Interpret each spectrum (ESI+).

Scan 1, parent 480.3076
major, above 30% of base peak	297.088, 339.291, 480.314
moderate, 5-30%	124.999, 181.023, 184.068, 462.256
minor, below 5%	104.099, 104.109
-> The ion is C23H47NO7P+. Eluted at 1.8 min.

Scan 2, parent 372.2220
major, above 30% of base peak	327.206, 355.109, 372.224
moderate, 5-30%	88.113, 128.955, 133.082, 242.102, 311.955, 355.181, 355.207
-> Best ion formula, uncertain: C15H34NO9+. A better scan would help confirm this. Eluted at 0.1 min.

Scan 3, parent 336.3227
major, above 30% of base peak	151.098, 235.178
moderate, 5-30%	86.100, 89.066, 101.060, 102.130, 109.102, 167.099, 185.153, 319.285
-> Small ions: 109.102 C8H13+, 101.060 C5H9O2+. No formula scored well. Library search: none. Eluted at 1.8 min.

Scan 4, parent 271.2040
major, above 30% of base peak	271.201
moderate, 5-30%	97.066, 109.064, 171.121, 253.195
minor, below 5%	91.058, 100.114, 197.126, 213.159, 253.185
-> Precursor loses H2O to 253.195. Small ions: 97.066 C6H9O+. No formula scored well. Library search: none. Eluted at 1.7 min.

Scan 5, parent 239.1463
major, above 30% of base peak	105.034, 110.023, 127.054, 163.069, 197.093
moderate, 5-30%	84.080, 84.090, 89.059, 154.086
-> Small ions: 84.080 C5H10N+. No formula scored well. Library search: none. Eluted at 1.2 min.

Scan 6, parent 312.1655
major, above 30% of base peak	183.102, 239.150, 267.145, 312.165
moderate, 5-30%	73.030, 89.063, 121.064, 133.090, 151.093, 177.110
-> Precursor loses CH3NO to 267.145. Formula candidates: C12H26NO8+, score 0.11. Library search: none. Eluted at 0.1 min.

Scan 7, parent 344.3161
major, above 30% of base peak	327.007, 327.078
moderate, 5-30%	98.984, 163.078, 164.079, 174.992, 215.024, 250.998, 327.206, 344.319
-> Best ion formula, uncertain: C20H42NO3+. Much of the strong signal is not assigned to this ion. Eluted at 1.0 min.

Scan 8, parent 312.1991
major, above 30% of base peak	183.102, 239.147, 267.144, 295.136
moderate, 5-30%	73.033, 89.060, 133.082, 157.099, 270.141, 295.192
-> Precursor loses C2H7N to 267.144. Small ions: 89.060 C4H9O2+. No formula scored well. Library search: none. Eluted at 1.7 min.

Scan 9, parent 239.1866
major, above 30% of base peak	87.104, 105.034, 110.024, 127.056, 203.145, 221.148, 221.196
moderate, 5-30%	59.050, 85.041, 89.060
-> No formula scored well. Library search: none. Eluted at 0.7 min.

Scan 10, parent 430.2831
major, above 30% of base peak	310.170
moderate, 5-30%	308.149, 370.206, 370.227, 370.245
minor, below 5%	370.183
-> Formula candidates: C28H36N3O+, score 0.51. Top candidate: [M+H]+ of C28H35N3O. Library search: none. Eluted at 2.2 min.

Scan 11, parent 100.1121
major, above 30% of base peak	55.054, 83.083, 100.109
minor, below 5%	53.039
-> Precursor loses C2H7N to 55.054. Small ions: 55.054 C4H7+. No formula scored well. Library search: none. Eluted at 0.1 min.

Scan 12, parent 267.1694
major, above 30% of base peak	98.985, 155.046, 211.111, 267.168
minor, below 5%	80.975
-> [M+H]+ of C12H27O4P, probably Tributyl phosphate, CCCCOP(=O)(OCCCC)OCCCC. Likely class: Organic phosphoric acids and derivatives. (p = 0.78). Eluted at 1.2 min.
Structure candidates for C12H27O4P [M+H]+, most likely first: Tributyl phosphate, CCCCOP(=O)(OCCCC)OCCCC: 0.78 | Triisobutyl phosphate, CC(C)COP(=O)(OCC(C)C)OCC(C)C: 0.06 | not listed: 0.16
Peak assignments: 155.046 C4H12O4P+ loss of C8H16 | 98.985 H4O4P+ loss of C12H24 | 80.975 H2O3P+ loss of C12H26O

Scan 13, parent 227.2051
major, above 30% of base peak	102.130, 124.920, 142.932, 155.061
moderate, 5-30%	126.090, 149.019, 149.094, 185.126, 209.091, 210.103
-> No formula scored well. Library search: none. Eluted at 0.3 min.

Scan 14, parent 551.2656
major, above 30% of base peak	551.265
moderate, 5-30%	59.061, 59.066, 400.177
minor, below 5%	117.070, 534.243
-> Precursor loses NH3 to 534.243. Small ions: 117.070 C9H9+, 59.061 C2H7N2+. No formula scored well. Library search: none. Eluted at 1.1 min.

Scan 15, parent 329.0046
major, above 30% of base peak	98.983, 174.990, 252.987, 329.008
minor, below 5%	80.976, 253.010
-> Likely inorganic or metal-containing ion. (p = 0.65). Eluted at 1.7 min.

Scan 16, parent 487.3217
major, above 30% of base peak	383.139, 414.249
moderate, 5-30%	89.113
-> The ion is C24H48NaO8+. This ion alone may not settle the call. Eluted at 1.4 min.

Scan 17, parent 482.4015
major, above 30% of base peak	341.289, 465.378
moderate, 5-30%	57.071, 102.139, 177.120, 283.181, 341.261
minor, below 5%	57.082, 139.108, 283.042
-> Precursor loses NH3 to 465.378. Small ions: 57.071 C4H9+. Formula candidates: C29H56NO2S+, score 0.13. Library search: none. Eluted at 1.7 min.

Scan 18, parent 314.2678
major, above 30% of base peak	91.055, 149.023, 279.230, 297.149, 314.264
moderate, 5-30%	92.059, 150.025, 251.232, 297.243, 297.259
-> Best ion formula, uncertain: C18H36NO3+. Eluted at 1.5 min.

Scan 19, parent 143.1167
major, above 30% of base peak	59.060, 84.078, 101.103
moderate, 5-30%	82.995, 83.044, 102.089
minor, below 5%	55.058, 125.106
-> Best ion formula, uncertain: C7H15N2O+. The call may need more than this one scan. Eluted at 0.1 min.

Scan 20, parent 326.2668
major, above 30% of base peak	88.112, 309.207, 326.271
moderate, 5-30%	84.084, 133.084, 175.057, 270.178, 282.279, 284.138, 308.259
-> Best ion formula, uncertain: C19H36NO3+. A better scan would help confirm this. Eluted at 2.2 min.

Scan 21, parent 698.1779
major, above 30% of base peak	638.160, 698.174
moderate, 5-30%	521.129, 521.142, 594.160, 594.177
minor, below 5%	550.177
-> Precursor loses C2H4O2 to 638.160. Formula candidates: C25H37N3O18P+, score 0.10. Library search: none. Eluted at 1.4 min.

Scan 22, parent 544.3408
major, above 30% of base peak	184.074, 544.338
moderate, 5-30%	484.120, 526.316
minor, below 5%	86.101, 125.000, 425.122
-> Tentatively the lipid LPC 20:4 (C28H50NO7P, [M+H]+). (p = 0.51). Eluted at 1.2 min.
Peak assignments: 544.338 C28H51NO7P+ (precursor) | 184.074 C5H15NO4P+ | 125.000 C2H6O4P+

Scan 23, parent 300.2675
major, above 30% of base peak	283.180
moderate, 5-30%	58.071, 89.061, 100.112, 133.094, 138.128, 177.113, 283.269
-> Small ions: 138.128 C9H16N+, 100.112 C6H14N+. No formula scored well. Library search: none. Eluted at 1.6 min.

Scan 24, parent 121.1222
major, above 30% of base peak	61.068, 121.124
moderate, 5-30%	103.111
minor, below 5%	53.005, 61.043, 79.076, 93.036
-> Best ion formula, uncertain: C6H17O2+. Much of the strong signal is not assigned to this ion. Eluted at 1.6 min.

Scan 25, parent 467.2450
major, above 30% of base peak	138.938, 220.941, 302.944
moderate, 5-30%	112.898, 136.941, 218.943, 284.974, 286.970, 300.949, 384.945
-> Best ion formula, uncertain: C19H40NaO11+. This ion alone may not settle the call. Much of the strong signal is not assigned to this ion. Eluted at 0.4 min.

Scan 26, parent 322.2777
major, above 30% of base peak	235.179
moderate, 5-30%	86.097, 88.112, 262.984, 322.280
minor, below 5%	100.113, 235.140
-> Small ions: 88.112 C5H14N+, 86.097 C5H12N+. No formula scored well. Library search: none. Eluted at 1.8 min.

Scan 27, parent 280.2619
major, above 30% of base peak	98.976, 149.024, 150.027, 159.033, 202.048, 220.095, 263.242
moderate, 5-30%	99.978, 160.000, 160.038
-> No formula scored well. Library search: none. Eluted at 2.1 min.

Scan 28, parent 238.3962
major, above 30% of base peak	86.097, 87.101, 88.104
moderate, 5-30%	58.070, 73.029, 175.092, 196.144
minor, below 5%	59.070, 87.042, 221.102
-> No formula scored well. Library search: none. Eluted at 0.6 min.

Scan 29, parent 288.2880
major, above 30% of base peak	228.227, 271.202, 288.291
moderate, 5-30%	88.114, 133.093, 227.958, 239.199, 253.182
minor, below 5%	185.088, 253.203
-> Best ion formula, uncertain: C17H38NO2+. Eluted at 1.7 min.

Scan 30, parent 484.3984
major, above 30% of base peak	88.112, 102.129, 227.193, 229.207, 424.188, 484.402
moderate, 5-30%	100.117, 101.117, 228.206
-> Small ions: 102.129 C6H16N+, 88.112 C5H14N+. No formula scored well. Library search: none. Eluted at 1.2 min.

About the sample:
Organism or sample type: Homo sapiens
Sample: treatment: before acute exercise; method: QTOF positive mode; material: subcutaneous adipose tissue
Project: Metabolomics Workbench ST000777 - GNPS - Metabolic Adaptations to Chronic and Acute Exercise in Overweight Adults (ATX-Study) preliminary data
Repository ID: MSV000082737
